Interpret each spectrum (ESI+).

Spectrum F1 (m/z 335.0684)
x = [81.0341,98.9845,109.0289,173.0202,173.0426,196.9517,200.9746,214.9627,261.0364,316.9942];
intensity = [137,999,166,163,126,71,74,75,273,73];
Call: By mass alone: 109.0289 C6H5O2+. RT = 42 s

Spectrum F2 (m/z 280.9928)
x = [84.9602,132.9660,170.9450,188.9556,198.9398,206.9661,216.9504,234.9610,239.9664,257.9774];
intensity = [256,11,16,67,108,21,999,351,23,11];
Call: Reads as inorganic or metal-containing ion. (p = 0.80). RT = 33 s

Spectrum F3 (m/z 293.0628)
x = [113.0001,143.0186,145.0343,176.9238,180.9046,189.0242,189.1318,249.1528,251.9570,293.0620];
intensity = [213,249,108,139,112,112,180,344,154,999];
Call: Neutral losses: C6H12O6 to 113.0001. RT = 44 s

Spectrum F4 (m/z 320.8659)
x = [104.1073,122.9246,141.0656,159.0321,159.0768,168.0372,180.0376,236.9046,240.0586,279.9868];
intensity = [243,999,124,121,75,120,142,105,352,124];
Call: By mass alone: 104.1073 C5H14NO+. RT = 35 s

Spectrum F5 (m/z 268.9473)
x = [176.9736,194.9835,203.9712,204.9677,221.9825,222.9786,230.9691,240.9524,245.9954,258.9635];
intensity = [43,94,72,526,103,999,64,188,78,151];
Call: Reads as inorganic or metal-containing ion. (p = 0.80). RT = 33 s

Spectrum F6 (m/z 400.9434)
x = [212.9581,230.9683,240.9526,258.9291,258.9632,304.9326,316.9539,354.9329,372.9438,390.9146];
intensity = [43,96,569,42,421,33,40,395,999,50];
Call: Reads as inorganic or metal-containing ion. (p = 0.80). RT = 33 s

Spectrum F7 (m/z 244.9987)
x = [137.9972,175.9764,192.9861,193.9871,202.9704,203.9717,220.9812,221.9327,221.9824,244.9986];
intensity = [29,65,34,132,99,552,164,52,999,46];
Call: Reads as inorganic or metal-containing ion. (p = 0.80). RT = 32 s

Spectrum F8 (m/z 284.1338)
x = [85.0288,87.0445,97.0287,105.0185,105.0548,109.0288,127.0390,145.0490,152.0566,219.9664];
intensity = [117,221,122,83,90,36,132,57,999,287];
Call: Ion formula C10H22NO8+; adduct and structure open. This scan alone may not settle the call. RT = 41 s

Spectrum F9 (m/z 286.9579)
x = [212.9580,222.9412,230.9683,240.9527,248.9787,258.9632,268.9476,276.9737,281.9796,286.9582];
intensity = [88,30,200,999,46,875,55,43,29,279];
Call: Reads as inorganic or metal-containing ion. (p = 0.80). RT = 33 s

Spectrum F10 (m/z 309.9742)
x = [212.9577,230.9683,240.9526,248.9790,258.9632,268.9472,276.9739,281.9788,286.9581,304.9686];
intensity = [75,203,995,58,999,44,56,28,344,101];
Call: Reads as inorganic or metal-containing ion. (p = 0.80). RT = 33 s

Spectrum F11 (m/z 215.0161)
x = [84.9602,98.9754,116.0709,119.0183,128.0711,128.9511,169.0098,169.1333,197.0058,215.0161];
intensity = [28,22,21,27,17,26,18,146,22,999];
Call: Ion formula C6H8NaO7+; adduct and structure open. This scan alone may not settle the call. RT = 41 s

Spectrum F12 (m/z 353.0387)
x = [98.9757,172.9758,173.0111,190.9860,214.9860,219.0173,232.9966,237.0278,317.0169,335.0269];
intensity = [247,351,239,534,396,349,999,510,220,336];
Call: Reads as metal adduct ion. (p = 0.87). RT = 42 s

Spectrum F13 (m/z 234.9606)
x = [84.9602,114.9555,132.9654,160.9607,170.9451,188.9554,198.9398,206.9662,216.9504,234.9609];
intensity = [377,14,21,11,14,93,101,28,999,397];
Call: Reads as inorganic or metal-containing ion. (p = 0.80). RT = 33 s

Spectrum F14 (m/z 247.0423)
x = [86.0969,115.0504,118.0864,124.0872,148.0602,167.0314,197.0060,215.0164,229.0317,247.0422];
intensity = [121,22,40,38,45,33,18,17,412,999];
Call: Neutral losses: H2O to 229.0317. By mass alone: 115.0504 C4H7N2O2+. RT = 39 s

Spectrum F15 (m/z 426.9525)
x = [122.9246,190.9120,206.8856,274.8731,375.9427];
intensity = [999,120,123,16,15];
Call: Reads as inorganic or metal-containing ion. (p = 0.80). RT = 34 s

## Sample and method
Organism or sample type: Stachytarpheta cayennensis
Instrument: Q Exactive
Material: plant
Latitude and longitude as deposited: 21.62 N, 158.01 W
Extract: methanol-water (4:1)
Method: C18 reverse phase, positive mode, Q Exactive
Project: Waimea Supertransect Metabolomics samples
